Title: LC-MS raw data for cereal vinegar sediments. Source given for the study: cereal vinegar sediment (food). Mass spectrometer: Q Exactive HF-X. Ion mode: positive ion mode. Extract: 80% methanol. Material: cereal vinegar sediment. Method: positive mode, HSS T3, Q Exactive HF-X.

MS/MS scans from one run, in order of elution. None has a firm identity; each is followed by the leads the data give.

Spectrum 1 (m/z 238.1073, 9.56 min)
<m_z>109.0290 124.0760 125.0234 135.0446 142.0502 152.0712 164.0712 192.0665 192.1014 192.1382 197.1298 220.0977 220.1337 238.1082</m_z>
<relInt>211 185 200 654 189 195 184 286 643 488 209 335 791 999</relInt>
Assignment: Ion formula probably C12H16NO4+.
Annotated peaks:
109.0290 C6H5O2+ (C6H11NO2 lost)
124.0760 C7H10NO+ (C5H6O3 lost)
125.0234 C6H5O3+ (C6H11NO lost)
135.0446 C8H7O2+ (C4H9NO2 lost)
142.0502 C6H8NO3+ (C6H8O lost)
152.0712 C8H10NO2+ (C4H6O2 lost)
164.0712 C9H10NO2+ (C3H6O2 lost)
192.0665 C10H10NO3+ (C2H6O lost)
220.0977 C12H14NO3+ (H2O lost)
238.1082 C12H16NO4+ precursor

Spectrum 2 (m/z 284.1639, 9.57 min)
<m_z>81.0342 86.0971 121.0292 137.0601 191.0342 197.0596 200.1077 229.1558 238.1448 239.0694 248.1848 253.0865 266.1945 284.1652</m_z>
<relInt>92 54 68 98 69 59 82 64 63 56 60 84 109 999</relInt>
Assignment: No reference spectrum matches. Formula: undetermined. Fragments with one fitting formula: 86.0971 C5H12N+, 81.0342 C5H5O+. Commonly read as 86.0971 (leucine or isoleucine immonium), though other structures fit.

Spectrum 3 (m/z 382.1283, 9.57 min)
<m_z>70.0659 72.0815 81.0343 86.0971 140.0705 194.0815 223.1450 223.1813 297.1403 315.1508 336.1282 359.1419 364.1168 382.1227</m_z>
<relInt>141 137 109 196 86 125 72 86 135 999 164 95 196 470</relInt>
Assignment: Composition C21H20NO6+; not identified further. A better scan would help confirm this.

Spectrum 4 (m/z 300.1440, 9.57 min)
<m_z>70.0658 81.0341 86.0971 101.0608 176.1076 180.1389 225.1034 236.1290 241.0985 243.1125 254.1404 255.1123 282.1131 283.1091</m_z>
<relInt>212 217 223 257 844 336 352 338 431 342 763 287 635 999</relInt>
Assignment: Ion formula probably C14H22NO6+.
Annotated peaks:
70.0658 C4H8N+
81.0341 C5H5O+
86.0971 C5H12N+
101.0608 C5H9O2+ (C9H13NO4 lost)
176.1076 C11H14NO+ (C3H8O5 lost)
180.1389 C11H18NO+ (C3H4O5 lost)
236.1290 C13H18NO3+ (CH2O2 + H2O lost)
254.1404 C13H20NO4+ (CH2O2 lost)

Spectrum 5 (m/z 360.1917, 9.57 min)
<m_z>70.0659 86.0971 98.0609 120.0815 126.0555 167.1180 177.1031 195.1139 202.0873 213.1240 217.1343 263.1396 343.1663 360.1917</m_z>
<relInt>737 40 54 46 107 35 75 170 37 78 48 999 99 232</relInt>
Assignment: [M+H]+ of C19H25N3O4; a weak lead is Pro-Pro-Phe, O=C(O)C(Cc1ccccc1)NC(=O)C1CCCN1C(=O)C1CCCN1 or something close to it. Likely class: Polypeptides.
Annotated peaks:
70.0659 C4H8N+
86.0971 C5H12N+
98.0609 C5H8NO+
120.0815 C8H10N+
126.0555 C6H8NO2+
177.1031 C10H13N2O+ (C9H13NO3 lost)
195.1139 C10H15N2O2+ (C9H11NO2 lost)
213.1240 C10H17N2O3+ (C9H9NO lost)
217.1343 C13H17N2O+ (C6H9NO3 lost)
263.1396 C14H19N2O3+ (C5H7NO lost)
343.1663 C19H23N2O4+ (NH3 lost)
360.1917 C19H26N3O4+ precursor
Ranked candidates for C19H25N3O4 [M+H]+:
Pro-Pro-Phe, O=C(O)C(Cc1ccccc1)NC(=O)C1CCCN1C(=O)C1CCCN1: 0.23
none of these: 0.77

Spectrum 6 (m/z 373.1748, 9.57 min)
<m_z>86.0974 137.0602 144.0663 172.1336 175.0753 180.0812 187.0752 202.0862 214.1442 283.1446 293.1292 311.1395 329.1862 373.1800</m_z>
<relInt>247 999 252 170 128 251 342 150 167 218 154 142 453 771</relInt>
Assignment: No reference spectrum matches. Formula: undetermined. Neutral losses: CO2 to 329.1862. Fragments with one fitting formula: 172.1336 C9H18NO2+, 144.0663 C6H10NO3+.

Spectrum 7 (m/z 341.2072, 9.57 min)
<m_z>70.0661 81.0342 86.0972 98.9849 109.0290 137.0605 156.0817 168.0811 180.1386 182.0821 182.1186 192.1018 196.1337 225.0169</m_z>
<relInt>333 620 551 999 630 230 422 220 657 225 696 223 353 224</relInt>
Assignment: Ion formula probably C17H29N2O5+. This ion alone may not settle the call.
Annotated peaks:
70.0661 C4H8N+
81.0342 C5H5O+
86.0972 C5H12N+
109.0290 C6H5O2+
137.0605 C8H9O2+
156.0817 C11H10N+ (C6H19NO5 lost)
168.0811 C12H10N+ (C5H19NO5 lost)
180.1386 C11H18NO+ (C6H11NO4 lost)
182.0821 C9H12NO3+ (C8H17NO2 lost)
182.1186 C10H16NO2+ (C7H13NO3 lost)
192.1018 C11H14NO2+ (C6H15NO3 lost)
196.1337 C11H18NO2+ (C6H11NO3 lost)

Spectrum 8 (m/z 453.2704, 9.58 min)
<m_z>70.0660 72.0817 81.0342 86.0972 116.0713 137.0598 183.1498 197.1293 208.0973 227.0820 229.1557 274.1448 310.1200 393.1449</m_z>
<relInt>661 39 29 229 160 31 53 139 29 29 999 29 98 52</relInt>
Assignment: Likely formula C22H36N4O6 ([M+H]+, ion C22H37N4O6+).
Annotated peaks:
70.0660 C4H8N+
86.0972 C5H12N+
116.0713 C5H10NO2+
183.1498 C10H19N2O+
197.1293 C10H17N2O2+
229.1557 C11H21N2O3+

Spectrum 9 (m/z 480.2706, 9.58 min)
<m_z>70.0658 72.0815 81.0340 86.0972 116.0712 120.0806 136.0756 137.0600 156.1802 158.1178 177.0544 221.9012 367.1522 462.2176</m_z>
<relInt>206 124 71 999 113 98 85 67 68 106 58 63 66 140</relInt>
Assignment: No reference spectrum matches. Formula: undetermined. Fragments with one fitting formula: 158.1178 C8H16NO2+, 116.0712 C5H10NO2+, 86.0972 C5H12N+, 81.0340 C5H5O+, 72.0815 C4H10N+, 70.0658 C4H8N+. Commonly read as 86.0972 (leucine or isoleucine immonium), 70.0658 (proline immonium), though other structures fit.

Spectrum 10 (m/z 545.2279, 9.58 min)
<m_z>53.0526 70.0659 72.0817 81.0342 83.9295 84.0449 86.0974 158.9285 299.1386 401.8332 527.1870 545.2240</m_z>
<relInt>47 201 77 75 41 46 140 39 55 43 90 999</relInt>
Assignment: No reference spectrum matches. Formula: undetermined. Fragments with one fitting formula: 84.0449 C4H6NO+, 81.0342 C5H5O+, 70.0659 C4H8N+. Commonly read as 84.0449 (glutamate or glutamine fragment), 70.0659 (proline immonium), though other structures fit.

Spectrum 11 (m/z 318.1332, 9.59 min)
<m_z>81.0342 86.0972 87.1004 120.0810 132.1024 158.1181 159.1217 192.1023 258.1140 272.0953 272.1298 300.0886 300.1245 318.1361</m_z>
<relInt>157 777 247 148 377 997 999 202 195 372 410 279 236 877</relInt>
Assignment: Ion formula probably C17H20NO5+.

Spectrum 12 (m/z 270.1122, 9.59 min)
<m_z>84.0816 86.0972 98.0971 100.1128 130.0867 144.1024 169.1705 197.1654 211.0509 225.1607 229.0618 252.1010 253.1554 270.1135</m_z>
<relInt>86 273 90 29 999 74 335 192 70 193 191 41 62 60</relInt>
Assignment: Ion formula probably C16H16NO3+.

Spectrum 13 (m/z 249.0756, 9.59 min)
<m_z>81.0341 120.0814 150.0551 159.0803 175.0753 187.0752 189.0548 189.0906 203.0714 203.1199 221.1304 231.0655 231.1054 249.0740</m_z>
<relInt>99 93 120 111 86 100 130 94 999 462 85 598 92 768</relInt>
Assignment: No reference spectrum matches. Formula: undetermined. Neutral losses: H2O to 231.0655, CH2O2 to 203.0714, C2H4O2 to 189.0548. Fragments with one fitting formula: 81.0341 C5H5O+.

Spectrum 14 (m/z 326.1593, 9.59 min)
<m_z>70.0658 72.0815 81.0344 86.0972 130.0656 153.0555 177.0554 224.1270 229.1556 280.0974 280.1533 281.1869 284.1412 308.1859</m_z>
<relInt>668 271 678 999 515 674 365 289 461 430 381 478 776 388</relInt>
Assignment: Ion formula probably C16H24NO6+.
Annotated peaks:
70.0658 C4H8N+
72.0815 C4H10N+
81.0344 C5H5O+
86.0972 C5H12N+
130.0656 C9H8N+ (C7H16O6 lost)
153.0555 C8H9O3+ (C8H15NO3 lost)
177.0554 C10H9O3+ (C6H15NO3 lost)

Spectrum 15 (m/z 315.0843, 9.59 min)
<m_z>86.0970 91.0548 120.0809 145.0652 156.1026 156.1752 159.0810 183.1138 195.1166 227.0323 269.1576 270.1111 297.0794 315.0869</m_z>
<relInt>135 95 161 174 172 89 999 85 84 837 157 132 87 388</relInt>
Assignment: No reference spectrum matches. Formula: undetermined. Fragments with one fitting formula: 156.1026 C8H14NO2+, 120.0809 C8H10N+, 91.0548 C7H7+, 86.0970 C5H12N+. Commonly read as 120.0809 (phenylalanine immonium), though other structures fit.

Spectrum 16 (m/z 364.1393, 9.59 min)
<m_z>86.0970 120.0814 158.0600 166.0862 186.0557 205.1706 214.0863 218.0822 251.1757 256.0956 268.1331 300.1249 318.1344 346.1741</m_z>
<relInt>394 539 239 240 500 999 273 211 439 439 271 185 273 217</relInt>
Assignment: Likely formula C18H21NO7 ([M+H]+, ion C18H22NO7+).
Annotated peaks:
86.0970 C5H12N+
120.0814 C8H10N+
158.0600 C10H8NO+
166.0862 C9H12NO2+ (C9H10O5 lost)
186.0557 C11H8NO2+ (C7H14O5 lost)
214.0863 C13H12NO2+ (C5H10O5 lost)
218.0822 C12H12NO3+ (C6H10O4 lost)
256.0956 C12H16O6+•
300.1249 C17H18NO4+ (CH2O2 + H2O lost)
318.1344 C17H20NO5+ (CH2O2 lost)

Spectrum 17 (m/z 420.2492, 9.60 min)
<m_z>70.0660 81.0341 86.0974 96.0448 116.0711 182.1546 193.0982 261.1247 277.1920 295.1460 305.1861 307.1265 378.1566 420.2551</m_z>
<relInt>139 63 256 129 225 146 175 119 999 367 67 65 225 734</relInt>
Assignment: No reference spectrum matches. Formula candidates: C22H34N3O5+, score 0.10. Fragments with one fitting formula: 116.0711 C5H10NO2+, 96.0448 C5H6NO+, 81.0341 C5H5O+.

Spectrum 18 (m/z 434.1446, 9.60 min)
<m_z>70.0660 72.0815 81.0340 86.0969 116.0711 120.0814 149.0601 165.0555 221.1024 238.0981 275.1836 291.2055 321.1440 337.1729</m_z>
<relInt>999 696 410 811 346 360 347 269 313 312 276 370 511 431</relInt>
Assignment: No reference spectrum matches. Formula: undetermined. Fragments with one fitting formula: 120.0814 C8H10N+, 116.0711 C5H10NO2+, 86.0969 C5H12N+, 81.0340 C5H5O+, 72.0815 C4H10N+. Commonly read as 120.0814 (phenylalanine immonium), 86.0969 (leucine or isoleucine immonium), though other structures fit.

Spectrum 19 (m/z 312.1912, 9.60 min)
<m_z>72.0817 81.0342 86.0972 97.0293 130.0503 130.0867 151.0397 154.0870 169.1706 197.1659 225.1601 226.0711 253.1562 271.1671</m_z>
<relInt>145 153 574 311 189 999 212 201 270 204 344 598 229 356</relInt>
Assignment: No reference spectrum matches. Formula: undetermined. Fragments with one fitting formula: 169.1706 C10H21N2+, 154.0870 C8H12NO2+, 130.0867 C6H12NO2+, 130.0503 C5H8NO3+, 97.0293 C5H5O2+, 86.0972 C5H12N+, 81.0342 C5H5O+. Commonly read as 86.0972 (leucine or isoleucine immonium), though other structures fit.

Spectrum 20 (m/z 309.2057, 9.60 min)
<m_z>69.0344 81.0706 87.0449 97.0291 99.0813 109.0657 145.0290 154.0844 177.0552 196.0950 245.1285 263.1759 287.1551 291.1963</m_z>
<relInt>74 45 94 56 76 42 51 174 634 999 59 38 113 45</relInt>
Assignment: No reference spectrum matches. Formula: undetermined. Fragments with one fitting formula: 99.0813 C6H11O+, 97.0291 C5H5O2+, 87.0449 C4H7O2+.

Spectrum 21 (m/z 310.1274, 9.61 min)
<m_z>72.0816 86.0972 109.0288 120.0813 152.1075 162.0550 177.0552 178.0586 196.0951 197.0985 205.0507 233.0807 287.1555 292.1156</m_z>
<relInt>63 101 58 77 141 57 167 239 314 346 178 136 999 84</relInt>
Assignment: Ion formula probably C15H20NO6+. This ion alone may not settle the call.

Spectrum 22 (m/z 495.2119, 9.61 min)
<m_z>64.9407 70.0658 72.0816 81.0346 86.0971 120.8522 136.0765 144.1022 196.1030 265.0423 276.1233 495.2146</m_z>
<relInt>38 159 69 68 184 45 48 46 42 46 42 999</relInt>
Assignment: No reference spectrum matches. Formula: undetermined. Fragments with one fitting formula: 144.1022 C7H14NO2+, 136.0765 C8H10NO+, 86.0971 C5H12N+, 72.0816 C4H10N+, 70.0658 C4H8N+. Commonly read as 136.0765 (tyrosine immonium), 86.0971 (leucine or isoleucine immonium), 70.0658 (proline immonium), though other structures fit.

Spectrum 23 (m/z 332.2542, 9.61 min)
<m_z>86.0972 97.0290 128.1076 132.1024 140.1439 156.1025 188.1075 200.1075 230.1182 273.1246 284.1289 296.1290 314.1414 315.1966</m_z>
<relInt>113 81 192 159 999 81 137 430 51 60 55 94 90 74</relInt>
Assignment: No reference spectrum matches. Formula: undetermined. Fragments with one fitting formula: 156.1025 C8H14NO2+, 140.1439 C9H18N+, 132.1024 C6H14NO2+, 128.1076 C7H14NO+, 97.0290 C5H5O2+, 86.0972 C5H12N+.

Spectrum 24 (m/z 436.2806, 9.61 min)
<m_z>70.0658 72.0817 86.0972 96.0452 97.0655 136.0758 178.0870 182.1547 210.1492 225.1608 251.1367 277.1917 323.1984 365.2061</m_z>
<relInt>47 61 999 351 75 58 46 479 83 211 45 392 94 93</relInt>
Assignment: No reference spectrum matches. Formula candidates: C23H38N3O5+, score 0.41. Fragments with one fitting formula: 136.0758 C8H10NO+, 97.0655 C6H9O+, 96.0452 C5H6NO+, 86.0972 C5H12N+. Commonly read as 86.0972 (leucine or isoleucine immonium), though other structures fit.

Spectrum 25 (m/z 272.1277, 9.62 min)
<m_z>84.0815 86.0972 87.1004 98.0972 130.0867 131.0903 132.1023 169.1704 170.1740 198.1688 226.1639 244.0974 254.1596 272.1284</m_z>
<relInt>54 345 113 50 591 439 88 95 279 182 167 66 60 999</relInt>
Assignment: Ion formula probably C16H18NO3+. This ion alone may not settle the call.

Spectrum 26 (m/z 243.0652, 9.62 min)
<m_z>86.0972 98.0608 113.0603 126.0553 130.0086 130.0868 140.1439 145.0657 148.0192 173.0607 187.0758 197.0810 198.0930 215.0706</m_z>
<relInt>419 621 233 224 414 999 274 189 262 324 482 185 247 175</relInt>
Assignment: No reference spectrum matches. Formula: undetermined. Neutral losses: CO to 215.0706. Fragments with one fitting formula: 126.0553 C6H8NO2+, 113.0603 C6H9O2+, 98.0608 C5H8NO+, 86.0972 C5H12N+. Commonly read as 86.0972 (leucine or isoleucine immonium), though other structures fit.

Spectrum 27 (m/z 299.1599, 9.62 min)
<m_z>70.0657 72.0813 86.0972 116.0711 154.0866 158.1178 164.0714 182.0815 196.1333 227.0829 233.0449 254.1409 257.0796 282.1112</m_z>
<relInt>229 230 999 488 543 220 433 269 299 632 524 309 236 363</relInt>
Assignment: Ion formula probably C14H23N2O5+.
Annotated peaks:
70.0657 C4H8N+
72.0813 C4H10N+
86.0972 C5H12N+
116.0711 C5H10NO2+ (C9H13NO3 lost)
154.0866 C8H12NO2+ (C6H11NO3 lost)
158.1178 C8H16NO2+ (C6H7NO3 lost)
164.0714 C9H10NO2+ (C5H13NO3 lost)
182.0815 C9H12NO3+ (C5H11NO2 lost)
196.1333 C11H18NO2+ (C3H5NO3 lost)

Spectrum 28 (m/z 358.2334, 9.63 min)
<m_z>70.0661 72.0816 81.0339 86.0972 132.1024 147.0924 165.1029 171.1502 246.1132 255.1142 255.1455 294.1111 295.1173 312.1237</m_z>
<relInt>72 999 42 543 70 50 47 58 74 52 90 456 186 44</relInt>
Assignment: Ion formula probably C17H32N3O5+.
Annotated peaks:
70.0661 C4H8N+
72.0816 C4H10N+
81.0339 C5H5O+
86.0972 C5H12N+
132.1024 C6H14NO2+
147.0924 C9H11N2+
165.1029 C9H13N2O+ (C8H19NO4 lost)
171.1502 C9H19N2O+ (C8H13NO4 lost)

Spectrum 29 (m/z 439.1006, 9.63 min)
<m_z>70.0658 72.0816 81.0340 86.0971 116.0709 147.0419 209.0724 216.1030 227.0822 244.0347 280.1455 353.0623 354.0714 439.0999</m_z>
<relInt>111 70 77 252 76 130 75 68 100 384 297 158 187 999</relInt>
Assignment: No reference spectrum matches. Formula: undetermined. Fragments with one fitting formula: 116.0709 C5H10NO2+, 86.0971 C5H12N+, 81.0340 C5H5O+, 72.0816 C4H10N+, 70.0658 C4H8N+. Commonly read as 86.0971 (leucine or isoleucine immonium), 70.0658 (proline immonium), though other structures fit.
